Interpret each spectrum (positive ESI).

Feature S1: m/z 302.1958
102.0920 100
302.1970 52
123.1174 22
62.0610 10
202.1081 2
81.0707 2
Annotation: Small ions: 123.1174 C9H15+, 62.0610 C2H8NO+. Elutes at 4.4 min.

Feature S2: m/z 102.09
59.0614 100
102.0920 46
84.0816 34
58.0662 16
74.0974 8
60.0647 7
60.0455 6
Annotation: Small ions: 59.0614 C2H7N2+, 58.0662 C3H8N+. Elutes at 5.3 min.

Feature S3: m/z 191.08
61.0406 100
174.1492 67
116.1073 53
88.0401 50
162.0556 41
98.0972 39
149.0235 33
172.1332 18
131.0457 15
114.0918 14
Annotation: Small ions: 98.0972 C6H12N+, 88.0401 C3H6NO2+. Elutes at 4.7 min.

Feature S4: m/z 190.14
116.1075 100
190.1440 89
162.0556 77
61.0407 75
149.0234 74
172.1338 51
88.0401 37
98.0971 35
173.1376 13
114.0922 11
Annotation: Unassigned. Elutes at 4.7 min.

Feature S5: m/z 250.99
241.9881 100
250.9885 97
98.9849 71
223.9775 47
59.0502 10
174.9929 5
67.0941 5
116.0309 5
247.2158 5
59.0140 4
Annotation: Reads as inorganic or metal-containing ion. Elutes at 4.8 min.

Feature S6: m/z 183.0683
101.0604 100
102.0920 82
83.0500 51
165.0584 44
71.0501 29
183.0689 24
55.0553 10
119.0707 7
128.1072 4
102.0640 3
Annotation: Small ions: 119.0707 C5H11O3+, 55.0553 C4H7+. Elutes at 5.3 min.

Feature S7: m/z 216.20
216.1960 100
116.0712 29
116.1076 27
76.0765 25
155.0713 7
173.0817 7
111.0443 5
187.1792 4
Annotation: No annotation. Elutes at 4.5 min.

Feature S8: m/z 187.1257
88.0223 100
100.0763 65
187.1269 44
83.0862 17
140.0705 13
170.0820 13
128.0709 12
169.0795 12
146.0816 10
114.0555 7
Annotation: Small ions: 83.0862 C6H11+. Elutes at 5.2 min.

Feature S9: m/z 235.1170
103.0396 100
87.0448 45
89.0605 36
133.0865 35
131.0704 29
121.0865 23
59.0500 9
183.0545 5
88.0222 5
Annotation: Small ions: 121.0865 C5H13O3+, 103.0396 C4H7O3+, 89.0605 C4H9O2+, 87.0448 C4H7O2+, 59.0500 C3H7O+. Commonly read as 89.0605 (polyethylene glycol unit), though other structures fit. Elutes at 5.1 min.

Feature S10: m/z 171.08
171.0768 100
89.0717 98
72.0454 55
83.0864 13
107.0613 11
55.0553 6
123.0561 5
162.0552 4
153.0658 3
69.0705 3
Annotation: Small ions: 83.0864 C6H11+, 55.0553 C4H7+. Elutes at 5.3 min.

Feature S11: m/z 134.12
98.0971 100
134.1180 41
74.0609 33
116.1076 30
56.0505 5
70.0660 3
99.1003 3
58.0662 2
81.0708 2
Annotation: Small ions: 74.0609 C3H8NO+. Elutes at 4.6 min.

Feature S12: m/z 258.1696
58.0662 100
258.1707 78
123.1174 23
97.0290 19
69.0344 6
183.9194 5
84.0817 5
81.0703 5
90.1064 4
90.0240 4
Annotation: Small ions: 123.1174 C9H15+, 69.0344 C4H5O+, 58.0662 C3H8N+. Elutes at 5.3 min.

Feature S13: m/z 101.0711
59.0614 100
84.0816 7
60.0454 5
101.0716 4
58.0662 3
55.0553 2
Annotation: Small ions: 60.0454 C2H6NO+, 59.0614 C2H7N2+. Elutes at 5.3 min.

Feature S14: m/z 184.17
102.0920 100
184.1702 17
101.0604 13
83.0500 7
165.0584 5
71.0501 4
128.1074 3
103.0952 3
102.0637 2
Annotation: Small ions: 83.0500 C5H7O+. Elutes at 5.2 min.

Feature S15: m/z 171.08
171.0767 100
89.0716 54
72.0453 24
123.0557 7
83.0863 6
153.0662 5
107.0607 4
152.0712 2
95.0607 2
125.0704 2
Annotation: Small ions: 83.0863 C6H11+. Elutes at 4.9 min.

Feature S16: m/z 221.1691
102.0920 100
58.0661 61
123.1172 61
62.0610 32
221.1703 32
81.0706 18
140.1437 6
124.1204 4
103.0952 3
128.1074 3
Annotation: Small ions: 62.0610 C2H8NO+, 58.0661 C3H8N+. Elutes at 5.0 min.

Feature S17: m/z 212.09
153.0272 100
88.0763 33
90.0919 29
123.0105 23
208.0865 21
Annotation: Small ions: 90.0919 C4H12NO+, 88.0763 C4H10NO+. Elutes at 4.7 min.

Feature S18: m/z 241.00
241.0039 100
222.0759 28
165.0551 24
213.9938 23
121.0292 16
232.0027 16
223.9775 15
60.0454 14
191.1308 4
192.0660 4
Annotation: No confident match or formula. Elutes at 5.1 min.

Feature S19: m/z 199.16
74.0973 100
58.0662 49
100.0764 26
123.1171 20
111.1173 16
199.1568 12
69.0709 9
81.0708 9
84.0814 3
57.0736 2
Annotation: Unknown. Elutes at 4.6 min.

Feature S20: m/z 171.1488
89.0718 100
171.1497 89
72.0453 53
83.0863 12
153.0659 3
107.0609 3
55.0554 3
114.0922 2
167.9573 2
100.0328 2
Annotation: Small ions: 89.0718 C3H9N2O+, 83.0863 C6H11+, 72.0453 C3H6NO+. Elutes at 4.9 min.

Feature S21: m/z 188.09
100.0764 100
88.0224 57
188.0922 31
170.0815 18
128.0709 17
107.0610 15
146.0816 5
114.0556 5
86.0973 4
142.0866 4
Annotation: Small ions: 146.0816 C6H12NO3+, 107.0610 C6H7N2+. Elutes at 5.2 min.

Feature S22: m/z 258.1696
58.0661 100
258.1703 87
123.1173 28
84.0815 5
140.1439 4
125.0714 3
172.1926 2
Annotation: Small ions: 123.1173 C9H15+, 58.0661 C3H8N+. Elutes at 4.6 min.

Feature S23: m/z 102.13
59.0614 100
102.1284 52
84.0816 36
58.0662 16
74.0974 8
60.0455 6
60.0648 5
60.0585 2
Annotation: Small ions: 74.0974 C4H12N+, 58.0662 C3H8N+. Elutes at 5.2 min.

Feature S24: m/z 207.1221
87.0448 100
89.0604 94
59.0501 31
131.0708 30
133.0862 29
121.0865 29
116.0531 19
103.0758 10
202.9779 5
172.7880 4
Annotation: Small ions: 121.0865 C5H13O3+, 89.0604 C4H9O2+, 87.0448 C4H7O2+, 59.0501 C3H7O+. Commonly read as 89.0604 (polyethylene glycol unit), though other structures fit. Elutes at 5.1 min.

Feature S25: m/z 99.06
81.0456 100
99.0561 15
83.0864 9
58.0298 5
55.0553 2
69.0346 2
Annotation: Unknown. Elutes at 4.4 min.

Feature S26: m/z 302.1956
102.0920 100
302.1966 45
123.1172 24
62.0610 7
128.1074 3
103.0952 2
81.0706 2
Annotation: Small ions: 123.1172 C9H15+, 62.0610 C2H8NO+. Elutes at 5.1 min.

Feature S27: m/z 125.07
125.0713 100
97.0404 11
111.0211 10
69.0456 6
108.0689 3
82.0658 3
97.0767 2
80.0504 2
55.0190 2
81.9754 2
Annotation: Small ions: 97.0767 C5H9N2+, 97.0404 C4H5N2O+, 82.0658 C5H8N+, 80.0504 C5H6N+, 69.0456 C3H5N2+. Elutes at 4.4 min.

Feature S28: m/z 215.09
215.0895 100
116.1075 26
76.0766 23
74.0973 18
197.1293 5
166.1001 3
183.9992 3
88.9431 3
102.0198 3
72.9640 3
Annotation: Small ions: 76.0766 C3H10NO+. Elutes at 4.4 min.

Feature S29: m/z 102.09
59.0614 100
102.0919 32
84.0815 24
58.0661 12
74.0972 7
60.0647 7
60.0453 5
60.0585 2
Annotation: Small ions: 59.0614 C2H7N2+, 58.0661 C3H8N+. Elutes at 4.9 min.

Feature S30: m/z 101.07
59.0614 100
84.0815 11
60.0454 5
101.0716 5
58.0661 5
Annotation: Small ions: 60.0454 C2H6NO+, 59.0614 C2H7N2+. Elutes at 5.1 min.

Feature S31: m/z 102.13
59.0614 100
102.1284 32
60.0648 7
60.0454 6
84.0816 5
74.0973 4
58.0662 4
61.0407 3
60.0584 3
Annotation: Unassigned. Elutes at 4.5 min.

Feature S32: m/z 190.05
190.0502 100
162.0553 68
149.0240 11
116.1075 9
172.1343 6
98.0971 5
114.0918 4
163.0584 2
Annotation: Unknown. Elutes at 4.9 min.

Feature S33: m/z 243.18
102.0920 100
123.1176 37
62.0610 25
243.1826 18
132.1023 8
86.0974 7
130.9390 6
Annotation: Small ions: 123.1176 C9H15+, 86.0974 C5H12N+, 62.0610 C2H8NO+. Elutes at 4.8 min.

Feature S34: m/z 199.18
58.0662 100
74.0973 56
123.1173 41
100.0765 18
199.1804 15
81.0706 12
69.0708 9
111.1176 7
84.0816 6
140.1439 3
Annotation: Small ions: 123.1173 C9H15+, 111.1176 C8H15+, 100.0765 C5H10NO+, 84.0816 C5H10N+, 81.0706 C6H9+, 74.0973 C4H12N+, 69.0708 C5H9+, 58.0662 C3H8N+. Elutes at 4.9 min.

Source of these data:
Organism: Mesorhizobium_sp
Acquired on: Q Exactive
Preparation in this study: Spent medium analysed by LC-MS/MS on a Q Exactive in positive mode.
Sample: material: spent medium; strain: URHA0056; treatment: bacterial isolate incubation in plant exudates; method: Q Exactive, positive mode, LC-MS/MS
Study: Avena isolates exudates uptake
